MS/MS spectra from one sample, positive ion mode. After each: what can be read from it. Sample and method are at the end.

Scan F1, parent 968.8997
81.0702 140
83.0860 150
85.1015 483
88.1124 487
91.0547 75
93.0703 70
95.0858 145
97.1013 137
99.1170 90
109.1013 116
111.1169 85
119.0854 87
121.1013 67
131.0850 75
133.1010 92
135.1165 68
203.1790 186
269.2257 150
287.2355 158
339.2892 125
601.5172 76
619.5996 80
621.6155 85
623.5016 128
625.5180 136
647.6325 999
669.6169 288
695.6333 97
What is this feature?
Best ion formula, uncertain: C63H118NO5+. This scan alone may not settle the call. (p = 0.75). Eluted at 1061 s. Energy setting: 25.
Annotated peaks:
  81.0702 = C6H9+
  83.0860 = C6H11+
  85.1015 = C6H13+
  91.0547 = C7H7+
  93.0703 = C7H9+
  95.0858 = C7H11+
  97.1013 = C7H13+
  99.1170 = C7H15+
  109.1013 = C8H13+
  111.1169 = C8H15+
  119.0854 = C9H11+
  121.1013 = C9H13+
  131.0850 = C10H11+
  133.1010 = C10H13+
  135.1165 = C10H15+
  203.1790 = C15H23+
  269.2257 = C20H29+
  339.2892 = C21H39O3+
  647.6325 = C43H83O3+
  669.6169 = C45H81O3+
  695.6333 = C47H83O3+

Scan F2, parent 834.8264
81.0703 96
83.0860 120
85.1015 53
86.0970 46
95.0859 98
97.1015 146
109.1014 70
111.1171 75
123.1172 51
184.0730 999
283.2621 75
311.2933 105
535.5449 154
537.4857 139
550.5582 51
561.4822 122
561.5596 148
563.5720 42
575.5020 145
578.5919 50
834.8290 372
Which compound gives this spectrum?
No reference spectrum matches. No confident formula. Fragments with one fitting formula: 123.1172 C9H15+, 111.1171 C8H15+, 109.1014 C8H13+, 97.1015 C7H13+, 95.0859 C7H11+, 85.1015 C6H13+, 83.0860 C6H11+, 81.0703 C6H9+. Eluted at 1063 s. Energy setting: 25.

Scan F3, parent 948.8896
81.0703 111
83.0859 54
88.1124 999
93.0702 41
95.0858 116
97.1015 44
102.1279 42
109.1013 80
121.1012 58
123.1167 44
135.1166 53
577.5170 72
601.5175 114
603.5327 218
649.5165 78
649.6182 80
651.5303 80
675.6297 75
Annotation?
Best ion formula, uncertain: C60H118NO6+. Class: Glycerolipids. This scan alone may not settle the call. (p = 0.89). Eluted at 1066 s. Energy setting: 25.
Annotated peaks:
  81.0703 = C6H9+
  83.0859 = C6H11+
  93.0702 = C7H9+
  95.0858 = C7H11+
  97.1015 = C7H13+
  109.1013 = C8H13+
  121.1012 = C9H13+
  123.1167 = C9H15+
  135.1166 = C10H15+
  675.6297 = C44H83O4+

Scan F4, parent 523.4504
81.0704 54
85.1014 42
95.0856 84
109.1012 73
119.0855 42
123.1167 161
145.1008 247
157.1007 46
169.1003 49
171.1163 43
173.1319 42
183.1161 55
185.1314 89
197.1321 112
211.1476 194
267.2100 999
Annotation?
Composition C36H59O2+; not identified further. Eluted at 1068 s. Energy setting: 25.

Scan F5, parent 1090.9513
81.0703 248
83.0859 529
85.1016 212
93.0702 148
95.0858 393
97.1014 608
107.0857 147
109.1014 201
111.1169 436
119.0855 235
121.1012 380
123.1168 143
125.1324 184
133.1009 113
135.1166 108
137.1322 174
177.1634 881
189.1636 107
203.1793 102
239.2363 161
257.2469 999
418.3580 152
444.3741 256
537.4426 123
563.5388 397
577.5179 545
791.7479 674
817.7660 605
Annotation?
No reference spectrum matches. No confident formula. Fragments with one fitting formula: 137.1322 C10H17+, 135.1166 C10H15+, 133.1009 C10H13+, 125.1324 C9H17+, 123.1168 C9H15+, 121.1012 C9H13+, 119.0855 C9H11+, 111.1169 C8H15+, 109.1014 C8H13+, 107.0857 C8H11+, 97.1014 C7H13+, 95.0858 C7H11+, 93.0702 C7H9+, 85.1016 C6H13+, 83.0859 C6H11+, 81.0703 C6H9+. Eluted at 1068 s. Energy setting: 25.

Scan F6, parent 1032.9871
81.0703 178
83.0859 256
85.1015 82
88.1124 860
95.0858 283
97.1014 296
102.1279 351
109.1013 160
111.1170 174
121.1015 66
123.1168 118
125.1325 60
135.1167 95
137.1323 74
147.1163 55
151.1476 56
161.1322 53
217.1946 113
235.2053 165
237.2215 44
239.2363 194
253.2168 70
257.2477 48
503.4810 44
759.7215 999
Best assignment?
Best ion formula, uncertain: C66H130NO6+. (p = 0.72). Eluted at 1069 s. Energy setting: 25.
Annotated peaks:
  81.0703 = C6H9+
  83.0859 = C6H11+
  85.1015 = C6H13+
  95.0858 = C7H11+
  97.1014 = C7H13+
  109.1013 = C8H13+
  111.1170 = C8H15+
  121.1015 = C9H13+
  123.1168 = C9H15+
  125.1325 = C9H17+
  135.1167 = C10H15+
  137.1323 = C10H17+
  147.1163 = C11H15+
  151.1476 = C11H19+
  161.1322 = C12H17+
  217.1946 = C16H25+
  235.2053 = C16H27O+
  237.2215 = C16H29O+
  239.2363 = C16H31O+
  253.2168 = C16H29O2+
  257.2477 = C16H33O2+
  503.4810 = C34H63O2+
  759.7215 = C50H95O4+

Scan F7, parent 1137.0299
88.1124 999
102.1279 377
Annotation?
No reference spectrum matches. No confident formula. Fragments with one fitting formula: 102.1279 C6H16N+, 88.1124 C5H14N+. Eluted at 1070 s. Energy setting: 25.

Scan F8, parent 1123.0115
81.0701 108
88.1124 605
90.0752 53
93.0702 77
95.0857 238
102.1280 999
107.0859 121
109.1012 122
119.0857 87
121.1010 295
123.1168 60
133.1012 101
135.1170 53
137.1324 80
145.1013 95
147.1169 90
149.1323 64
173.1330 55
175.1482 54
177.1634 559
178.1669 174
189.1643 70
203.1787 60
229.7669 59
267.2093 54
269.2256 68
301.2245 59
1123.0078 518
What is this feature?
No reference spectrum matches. No confident formula. Fragments with one fitting formula: 173.1330 C13H17+, 149.1323 C11H17+, 147.1169 C11H15+, 145.1013 C11H13+, 137.1324 C10H17+, 135.1170 C10H15+, 133.1012 C10H13+, 123.1168 C9H15+, 121.1010 C9H13+, 119.0857 C9H11+, 109.1012 C8H13+, 107.0859 C8H11+, 102.1280 C6H16N+, 95.0857 C7H11+, 93.0702 C7H9+, 88.1124 C5H14N+, 81.0701 C6H9+. Eluted at 1073 s. Energy setting: 25.

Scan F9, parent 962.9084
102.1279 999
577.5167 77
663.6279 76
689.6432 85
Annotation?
Best ion formula, uncertain: C61H120NO6+. (p = 0.85). Eluted at 1073 s. Energy setting: 25.
Annotated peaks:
  663.6279 = C43H83O4+
  689.6432 = C45H85O4+

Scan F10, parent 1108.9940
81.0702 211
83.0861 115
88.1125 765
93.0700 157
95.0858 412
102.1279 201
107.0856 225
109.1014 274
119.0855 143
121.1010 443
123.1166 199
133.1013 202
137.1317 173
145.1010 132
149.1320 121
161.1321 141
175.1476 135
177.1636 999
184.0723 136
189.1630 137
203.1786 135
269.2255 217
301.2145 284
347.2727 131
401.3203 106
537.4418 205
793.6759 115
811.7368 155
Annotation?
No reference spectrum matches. No confident formula. Fragments with one fitting formula: 161.1321 C12H17+, 145.1010 C11H13+, 133.1013 C10H13+, 123.1166 C9H15+, 121.1010 C9H13+, 119.0855 C9H11+, 109.1014 C8H13+, 107.0856 C8H11+, 102.1279 C6H16N+, 95.0858 C7H11+, 93.0700 C7H9+, 88.1125 C5H14N+, 83.0861 C6H11+, 81.0702 C6H9+. Eluted at 1074 s. Energy setting: 25.

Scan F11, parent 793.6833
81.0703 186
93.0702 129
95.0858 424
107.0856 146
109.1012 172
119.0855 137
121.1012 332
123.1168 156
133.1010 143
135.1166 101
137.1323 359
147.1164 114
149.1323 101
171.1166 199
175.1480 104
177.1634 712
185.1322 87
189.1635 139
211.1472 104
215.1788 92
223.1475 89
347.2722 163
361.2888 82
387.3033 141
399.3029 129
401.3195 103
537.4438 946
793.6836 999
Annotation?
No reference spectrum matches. No confident formula. Fragments with one fitting formula: 171.1166 C13H15+, 149.1323 C11H17+, 147.1164 C11H15+, 137.1323 C10H17+, 135.1166 C10H15+, 133.1010 C10H13+, 123.1168 C9H15+, 121.1012 C9H13+, 119.0855 C9H11+, 109.1012 C8H13+, 107.0856 C8H11+, 95.0858 C7H11+, 93.0702 C7H9+, 81.0703 C6H9+. Eluted at 1074 s. Energy setting: 25.

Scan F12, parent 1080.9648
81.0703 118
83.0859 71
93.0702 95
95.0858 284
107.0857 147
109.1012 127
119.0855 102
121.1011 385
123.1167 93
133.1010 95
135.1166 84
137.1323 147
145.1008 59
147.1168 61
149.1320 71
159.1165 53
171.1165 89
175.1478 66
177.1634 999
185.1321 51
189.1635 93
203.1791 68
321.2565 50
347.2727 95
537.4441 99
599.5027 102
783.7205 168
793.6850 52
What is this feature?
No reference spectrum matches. No confident formula. Fragments with one fitting formula: 171.1165 C13H15+, 159.1165 C12H15+, 147.1168 C11H15+, 145.1008 C11H13+, 137.1323 C10H17+, 135.1166 C10H15+, 133.1010 C10H13+, 123.1167 C9H15+, 121.1011 C9H13+, 119.0855 C9H11+, 109.1012 C8H13+, 107.0857 C8H11+, 95.0858 C7H11+, 93.0702 C7H9+, 83.0859 C6H11+, 81.0703 C6H9+. Eluted at 1076 s. Energy setting: 25.

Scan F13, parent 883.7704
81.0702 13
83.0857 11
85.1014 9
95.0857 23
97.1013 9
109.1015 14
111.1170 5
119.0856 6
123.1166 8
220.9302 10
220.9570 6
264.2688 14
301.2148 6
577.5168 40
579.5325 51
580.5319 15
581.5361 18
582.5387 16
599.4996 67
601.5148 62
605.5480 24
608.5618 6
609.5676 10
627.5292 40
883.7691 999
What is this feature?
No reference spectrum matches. No confident formula. Fragments with one fitting formula: 123.1166 C9H15+, 119.0856 C9H11+, 111.1170 C8H15+, 109.1015 C8H13+, 97.1013 C7H13+, 95.0857 C7H11+, 85.1014 C6H13+, 83.0857 C6H11+, 81.0702 C6H9+. Eluted at 1076 s. Energy setting: 25.

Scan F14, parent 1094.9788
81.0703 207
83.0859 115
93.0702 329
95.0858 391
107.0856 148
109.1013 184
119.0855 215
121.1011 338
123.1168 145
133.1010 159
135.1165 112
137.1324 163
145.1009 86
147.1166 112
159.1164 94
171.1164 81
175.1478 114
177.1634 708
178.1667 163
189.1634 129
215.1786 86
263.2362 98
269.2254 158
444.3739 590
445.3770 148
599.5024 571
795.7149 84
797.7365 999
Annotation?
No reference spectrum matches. No confident formula. Fragments with one fitting formula: 159.1164 C12H15+, 147.1166 C11H15+, 145.1009 C11H13+, 137.1324 C10H17+, 135.1165 C10H15+, 133.1010 C10H13+, 123.1168 C9H15+, 121.1011 C9H13+, 119.0855 C9H11+, 109.1013 C8H13+, 107.0856 C8H11+, 95.0858 C7H11+, 93.0702 C7H9+, 83.0859 C6H11+, 81.0703 C6H9+. Eluted at 1077 s. Energy setting: 25.

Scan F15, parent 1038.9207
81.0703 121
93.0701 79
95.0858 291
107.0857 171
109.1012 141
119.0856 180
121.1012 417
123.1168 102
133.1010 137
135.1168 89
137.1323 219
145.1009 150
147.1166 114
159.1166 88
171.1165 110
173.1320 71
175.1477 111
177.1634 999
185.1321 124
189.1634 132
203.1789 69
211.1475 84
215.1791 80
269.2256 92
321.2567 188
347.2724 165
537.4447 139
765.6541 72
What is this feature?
Best ion formula, uncertain: C65H125KNO5+. This ion alone may not settle the call. (p = 0.90). Eluted at 1077 s. Energy setting: 25.
Annotated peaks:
  81.0703 = C6H9+
  93.0701 = C7H9+
  95.0858 = C7H11+
  107.0857 = C8H11+
  109.1012 = C8H13+
  119.0856 = C9H11+
  121.1012 = C9H13+
  123.1168 = C9H15+
  133.1010 = C10H13+
  135.1168 = C10H15+
  137.1323 = C10H17+
  145.1009 = C11H13+
  147.1166 = C11H15+
  159.1166 = C12H15+
  171.1165 = C13H15+
  173.1320 = C13H17+
  175.1477 = C13H19+
  177.1634 = C13H21+
  185.1321 = C14H17+
  189.1634 = C14H21+
  215.1791 = C16H23+
  321.2567 = C19H38KO+
  347.2724 = C21H40KO+
  765.6541 = C49H90KO3+

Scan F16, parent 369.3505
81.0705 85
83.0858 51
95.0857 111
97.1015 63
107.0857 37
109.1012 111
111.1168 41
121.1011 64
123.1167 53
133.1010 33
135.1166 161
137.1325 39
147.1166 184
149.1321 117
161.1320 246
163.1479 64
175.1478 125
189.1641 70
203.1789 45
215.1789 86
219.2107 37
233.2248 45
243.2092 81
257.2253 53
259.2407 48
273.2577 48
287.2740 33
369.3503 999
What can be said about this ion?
[M+H-H2O]+ of C27H46O; a weak lead is Cholesterol, CC(C)CCCC(C)C1CCC2C3CC=C4CC(O)CCC4(C)C3CCC12C or something close to it. Class: Steroids and steroid derivatives. (p = 0.61). Eluted at 1079 s. Energy setting: 25.
Annotated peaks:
  81.0705 = C6H9+
  83.0858 = C6H11+
  95.0857 = C7H11+
  97.1015 = C7H13+
  107.0857 = C8H11+
  109.1012 = C8H13+
  111.1168 = C8H15+
  121.1011 = C9H13+
  123.1167 = C9H15+
  133.1010 = C10H13+
  135.1166 = C10H15+
  137.1325 = C10H17+
  147.1166 = C11H15+
  149.1321 = C11H17+
  161.1320 = C12H17+
  163.1479 = C12H19+
  175.1478 = C13H19+ (loss of C14H26)
  189.1641 = C14H21+ (loss of C13H24)
  203.1789 = C15H23+ (loss of C12H22)
  219.2107 = C16H27+ (loss of C11H18)
  273.2577 = C20H33+ (loss of C7H12)
  287.2740 = C21H35+ (loss of C6H10)
  369.3503 = precursor
Possible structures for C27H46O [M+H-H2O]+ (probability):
  Cholesterol, CC(C)CCCC(C)C1CCC2C3CC=C4CC(O)CCC4(C)C3CCC12C, p=0.43
  something else, p=0.57

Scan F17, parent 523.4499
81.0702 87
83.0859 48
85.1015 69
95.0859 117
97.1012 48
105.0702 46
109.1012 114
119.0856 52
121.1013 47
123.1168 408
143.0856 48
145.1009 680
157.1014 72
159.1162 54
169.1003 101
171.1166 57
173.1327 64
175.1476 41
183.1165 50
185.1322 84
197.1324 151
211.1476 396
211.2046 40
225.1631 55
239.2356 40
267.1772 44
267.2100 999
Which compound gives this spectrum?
Composition C36H59O2+; not identified further. Eluted at 1079 s. Energy setting: 25.

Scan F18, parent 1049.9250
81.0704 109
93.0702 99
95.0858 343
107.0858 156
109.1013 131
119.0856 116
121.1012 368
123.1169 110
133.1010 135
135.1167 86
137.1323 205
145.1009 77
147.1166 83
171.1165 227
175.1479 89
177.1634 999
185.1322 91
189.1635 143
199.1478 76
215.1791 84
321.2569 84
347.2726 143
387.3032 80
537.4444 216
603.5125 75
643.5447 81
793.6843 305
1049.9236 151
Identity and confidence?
Best ion formula, uncertain: C72H121O4+. This ion alone may not settle the call. (p = 0.75). Eluted at 1079 s. Energy setting: 25.
Annotated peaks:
  81.0704 = C6H9+
  93.0702 = C7H9+
  95.0858 = C7H11+
  107.0858 = C8H11+
  109.1013 = C8H13+
  119.0856 = C9H11+
  121.1012 = C9H13+
  123.1169 = C9H15+
  133.1010 = C10H13+
  135.1167 = C10H15+
  137.1323 = C10H17+
  145.1009 = C11H13+
  147.1166 = C11H15+
  171.1165 = C13H15+
  175.1479 = C13H19+
  177.1634 = C13H21+
  185.1322 = C14H17+
  189.1635 = C14H21+
  199.1478 = C15H19+
  215.1791 = C16H23+
  321.2569 = C24H33+
  347.2726 = C26H35+
  603.5125 = C42H67O2+
  643.5447 = C45H71O2+
  793.6843 = C56H89O2+
  1049.9236 = precursor

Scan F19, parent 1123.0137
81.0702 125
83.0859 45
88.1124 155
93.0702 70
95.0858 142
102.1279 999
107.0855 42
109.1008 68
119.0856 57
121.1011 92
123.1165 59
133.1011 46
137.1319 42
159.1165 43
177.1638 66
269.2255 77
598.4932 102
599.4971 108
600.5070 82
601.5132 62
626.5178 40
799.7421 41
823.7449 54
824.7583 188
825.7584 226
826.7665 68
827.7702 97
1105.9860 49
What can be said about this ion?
Best ion formula, uncertain: C73H134NO6+. The selected precursor is its M+2 isotope peak. (p = 0.51). Eluted at 1079 s. Energy setting: 25.

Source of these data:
Source: Mus musculus
MS platform: Thermo Q Exactive Plus Orbitrap
Genotype: wild type
Time: 3 h NAC
Treatment: 24 h fasting then N-acetylcysteine
Method: positive mode, reversed phase C18
Material: liver
Run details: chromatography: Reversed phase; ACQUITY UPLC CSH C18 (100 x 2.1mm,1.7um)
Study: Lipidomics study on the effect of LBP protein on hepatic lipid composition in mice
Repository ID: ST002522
